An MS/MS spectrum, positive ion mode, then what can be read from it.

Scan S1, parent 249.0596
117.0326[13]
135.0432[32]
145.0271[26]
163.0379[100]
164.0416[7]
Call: Likely formula C10H8N4O4 ([M+H]+, ion C10H9N4O4+). RT = 0.7 min.
Candidates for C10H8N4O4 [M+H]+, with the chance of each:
- 2H-tetrazol-5-yl (E)-3-(3,4-dihydroxyphenyl)prop-2-enoate, O=C(C=Cc1ccc(O)c(O)c1)Oc1nn[nH]n1: 0.11
- something else: 0.89
Peak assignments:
- 117.0326 = C8H5O+
- 135.0432 = C8H7O2+

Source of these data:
Source given for the study: food metagenome
Mass spectrometer: maXis
Method: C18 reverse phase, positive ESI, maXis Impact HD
Material: food
Extract: ethanol-water
Project: GFOP - Food - Plate1-26;28
Keywords: Food, Global FoodOmics, GFOP, Beverage
